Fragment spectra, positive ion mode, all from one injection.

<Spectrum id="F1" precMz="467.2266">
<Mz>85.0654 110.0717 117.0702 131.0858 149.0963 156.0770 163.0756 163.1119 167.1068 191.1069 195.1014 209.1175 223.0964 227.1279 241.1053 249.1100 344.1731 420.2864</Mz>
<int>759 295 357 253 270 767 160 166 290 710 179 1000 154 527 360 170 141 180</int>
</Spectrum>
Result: Fragments with one fitting formula: 156.0770 C6H10N3O2+, 131.0858 C10H11+, 117.0702 C9H9+, 85.0654 C5H9O+. Formula: undetermined. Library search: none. Eluted at 617 s.

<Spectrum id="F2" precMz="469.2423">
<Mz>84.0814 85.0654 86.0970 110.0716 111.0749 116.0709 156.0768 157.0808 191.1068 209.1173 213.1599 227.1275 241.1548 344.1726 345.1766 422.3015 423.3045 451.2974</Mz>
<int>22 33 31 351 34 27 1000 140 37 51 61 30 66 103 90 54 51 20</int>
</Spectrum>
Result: Fragments with one fitting formula: 156.0768 C6H10N3O2+, 110.0716 C5H8N3+. Formula: undetermined. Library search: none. Eluted at 618 s.

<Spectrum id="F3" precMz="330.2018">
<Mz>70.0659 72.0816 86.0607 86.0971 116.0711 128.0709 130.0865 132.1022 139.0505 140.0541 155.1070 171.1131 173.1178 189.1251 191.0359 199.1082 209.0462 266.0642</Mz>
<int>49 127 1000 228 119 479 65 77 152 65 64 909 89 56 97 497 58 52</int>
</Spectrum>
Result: Fragments with one fitting formula: 139.0505 C6H7N2O2+, 116.0711 C5H10NO2+, 86.0971 C5H12N+, 86.0607 C4H8NO+, 72.0816 C4H10N+. Formula candidates: C15H28N3O5+, score 0.25. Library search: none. Eluted at 618 s.

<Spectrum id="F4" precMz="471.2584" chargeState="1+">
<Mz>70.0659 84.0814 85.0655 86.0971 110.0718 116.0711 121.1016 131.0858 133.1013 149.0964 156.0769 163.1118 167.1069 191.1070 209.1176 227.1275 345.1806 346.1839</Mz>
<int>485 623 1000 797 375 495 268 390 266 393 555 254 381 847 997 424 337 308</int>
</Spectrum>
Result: Fragments with one fitting formula: 156.0769 C6H10N3O2+, 133.1013 C10H13+, 131.0858 C10H11+, 121.1016 C9H13+, 116.0711 C5H10NO2+, 86.0971 C5H12N+, 85.0655 C5H9O+, 84.0814 C5H10N+, 70.0659 C4H8N+. Formula: undetermined. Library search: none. Eluted at 619 s.

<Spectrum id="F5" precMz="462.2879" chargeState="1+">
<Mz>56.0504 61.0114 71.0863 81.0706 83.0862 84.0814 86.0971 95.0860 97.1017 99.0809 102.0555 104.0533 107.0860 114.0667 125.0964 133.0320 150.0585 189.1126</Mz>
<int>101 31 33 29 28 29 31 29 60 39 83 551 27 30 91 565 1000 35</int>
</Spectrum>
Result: Best ion formula, uncertain: C23H44NO6S+. (p = 0.72). Eluted at 619 s.
Peaks: 56.0504 C3H6N+; 97.1017 C7H13+; 102.0555 C4H8NO2+; 104.0533 C4H10NS+; 125.0964 C8H13O+; 133.0320 C5H9O2S+; 150.0585 C5H12NO2S+

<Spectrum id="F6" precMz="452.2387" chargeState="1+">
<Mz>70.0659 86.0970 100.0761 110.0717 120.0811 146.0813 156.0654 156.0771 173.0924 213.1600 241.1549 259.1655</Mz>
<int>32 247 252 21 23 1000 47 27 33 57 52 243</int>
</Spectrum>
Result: C22H34N3O7+; most likely C22H33N3O7 as [M+H]+. No structure assigned. Class: Carboxylic acids and derivatives. (p = 0.90). Eluted at 620 s.
Peaks: 86.0970 C5H12N+; 100.0761 C5H10NO+; 146.0813 C6H12NO3+; 156.0654 C7H10NO3+; 213.1600 C11H21N2O2+; 241.1549 C12H21N2O3+; 259.1655 C12H23N2O4+

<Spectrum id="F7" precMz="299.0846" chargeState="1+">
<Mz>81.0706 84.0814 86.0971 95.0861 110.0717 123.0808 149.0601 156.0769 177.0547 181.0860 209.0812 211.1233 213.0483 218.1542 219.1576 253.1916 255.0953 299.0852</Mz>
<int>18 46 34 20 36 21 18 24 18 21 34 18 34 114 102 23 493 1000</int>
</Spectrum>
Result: Mass differences fit CO2 to 255.0953. Fragments with one fitting formula: 86.0971 C5H12N+, 84.0814 C5H10N+. Formula candidates: C16H15N2O2S+, score 0.11; C10H16N2NaO7+, score 0.11. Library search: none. Eluted at 620 s.

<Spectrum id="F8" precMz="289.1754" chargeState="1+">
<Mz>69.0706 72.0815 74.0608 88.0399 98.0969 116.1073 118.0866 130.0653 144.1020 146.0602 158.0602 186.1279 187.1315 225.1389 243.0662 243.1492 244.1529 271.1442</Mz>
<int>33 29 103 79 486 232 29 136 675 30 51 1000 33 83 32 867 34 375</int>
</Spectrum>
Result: Best ion formula, uncertain: C13H25N2O5+. This ion alone may not settle the call. Some main peaks are unassigned, so the spectrum may be mixed. Eluted at 620 s.

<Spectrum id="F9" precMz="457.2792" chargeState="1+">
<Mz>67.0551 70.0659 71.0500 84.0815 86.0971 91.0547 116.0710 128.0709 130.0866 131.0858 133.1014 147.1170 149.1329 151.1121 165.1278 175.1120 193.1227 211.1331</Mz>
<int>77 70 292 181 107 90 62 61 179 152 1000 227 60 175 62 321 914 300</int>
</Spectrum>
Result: Fragments with one fitting formula: 149.1329 C11H17+, 147.1170 C11H15+, 133.1014 C10H13+, 131.0858 C10H11+, 116.0710 C5H10NO2+, 91.0547 C7H7+, 86.0971 C5H12N+, 84.0815 C5H10N+, 71.0500 C4H7O+, 70.0659 C4H8N+, 67.0551 C5H7+. Formula: undetermined. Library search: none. Eluted at 621 s.

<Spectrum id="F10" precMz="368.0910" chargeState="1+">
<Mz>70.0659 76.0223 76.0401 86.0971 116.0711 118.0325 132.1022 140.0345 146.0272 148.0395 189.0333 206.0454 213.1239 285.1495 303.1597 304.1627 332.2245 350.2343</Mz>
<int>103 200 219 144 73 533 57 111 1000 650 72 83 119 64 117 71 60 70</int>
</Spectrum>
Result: Best ion formula, uncertain: C15H18N3O6S+. (p = 0.72). Eluted at 622 s.
Ranked candidates for C15H17N3O6S [M+H]+: CC(=O)NC(CSC(=O)c1ccccc1NC=O)C(=O)NCC(=O)O (in silico): 12%; not listed: 88%
Peaks: 70.0659 C4H8N+; 76.0223 C2H6NS+; 76.0401 C2H6NO2+; 86.0971 C5H12N+; 116.0711 C5H10NO2+; 118.0325 C4H8NOS+; 140.0345 C6H6NO3+; 146.0272 C5H8NO2S+; 148.0395 C8H6NO2+; 206.0454 C10H8NO4+

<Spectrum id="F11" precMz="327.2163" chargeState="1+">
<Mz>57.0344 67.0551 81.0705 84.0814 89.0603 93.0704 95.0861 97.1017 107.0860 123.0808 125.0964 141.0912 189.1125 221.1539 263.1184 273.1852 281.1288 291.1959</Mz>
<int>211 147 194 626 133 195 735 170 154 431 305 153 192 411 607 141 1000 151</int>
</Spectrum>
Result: Mass differences fit 2 H2O to 291.1959, 3 H2O to 273.1852. Fragments with one fitting formula: 107.0860 C8H11+, 97.1017 C7H13+, 95.0861 C7H11+, 93.0704 C7H9+, 89.0603 C4H9O2+, 84.0814 C5H10N+, 81.0705 C6H9+, 67.0551 C5H7+, 57.0344 C3H5O+. Formula: undetermined. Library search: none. Eluted at 622 s.

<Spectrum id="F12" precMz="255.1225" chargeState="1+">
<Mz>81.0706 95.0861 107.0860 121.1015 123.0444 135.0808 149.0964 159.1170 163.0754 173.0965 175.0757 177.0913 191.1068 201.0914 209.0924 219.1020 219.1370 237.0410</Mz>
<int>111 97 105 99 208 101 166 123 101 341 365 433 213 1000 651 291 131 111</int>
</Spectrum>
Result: Mass differences fit 2 H2O to 219.1020, 3 H2O to 201.0914, CH2O2 + H2O to 191.1068. Fragments with one fitting formula: 121.1015 C9H13+, 107.0860 C8H11+, 95.0861 C7H11+, 81.0706 C6H9+. Formula: undetermined. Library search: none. Eluted at 622 s.

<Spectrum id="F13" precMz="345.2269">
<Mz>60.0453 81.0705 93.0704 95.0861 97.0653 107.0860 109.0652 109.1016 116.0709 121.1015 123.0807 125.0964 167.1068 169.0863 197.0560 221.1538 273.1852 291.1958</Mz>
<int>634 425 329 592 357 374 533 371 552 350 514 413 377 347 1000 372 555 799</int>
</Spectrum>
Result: Mass differences fit 3 H2O to 291.1958. Fragments with one fitting formula: 121.1015 C9H13+, 116.0709 C5H10NO2+, 109.1016 C8H13+, 107.0860 C8H11+, 97.0653 C6H9O+, 95.0861 C7H11+, 93.0704 C7H9+, 81.0705 C6H9+, 60.0453 C2H6NO+. Formula: undetermined. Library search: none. Eluted at 623 s.

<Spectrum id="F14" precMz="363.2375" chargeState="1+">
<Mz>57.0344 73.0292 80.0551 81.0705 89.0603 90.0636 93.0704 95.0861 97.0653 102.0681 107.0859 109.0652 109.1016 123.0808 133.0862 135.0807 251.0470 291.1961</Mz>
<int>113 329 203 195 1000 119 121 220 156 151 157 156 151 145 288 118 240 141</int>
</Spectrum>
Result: Best ion formula, uncertain: C18H35O7+. (p = 0.56). Eluted at 623 s.
Peaks: 57.0344 C3H5O+; 73.0292 C3H5O2+; 81.0705 C6H9+; 89.0603 C4H9O2+; 93.0704 C7H9+; 95.0861 C7H11+; 97.0653 C6H9O+; 107.0859 C8H11+; 109.0652 C7H9O+; 109.1016 C8H13+; 123.0808 C8H11O+; 133.0862 C6H13O3+; 135.0807 C9H11O+; 291.1961 C18H27O3+ loss of H8O4

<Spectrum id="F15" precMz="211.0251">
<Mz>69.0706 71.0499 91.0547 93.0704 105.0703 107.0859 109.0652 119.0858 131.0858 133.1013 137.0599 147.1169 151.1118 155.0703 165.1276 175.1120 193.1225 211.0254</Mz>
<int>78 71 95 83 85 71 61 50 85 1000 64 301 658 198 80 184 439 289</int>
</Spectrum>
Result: Formula: undetermined. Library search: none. Eluted at 623 s.

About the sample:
Source given for the study: C57BL/6
Instrument: Q-Exactive
Study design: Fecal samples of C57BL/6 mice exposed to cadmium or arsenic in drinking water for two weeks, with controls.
Method: nanoLC Q-Exactive positive DDA
Project: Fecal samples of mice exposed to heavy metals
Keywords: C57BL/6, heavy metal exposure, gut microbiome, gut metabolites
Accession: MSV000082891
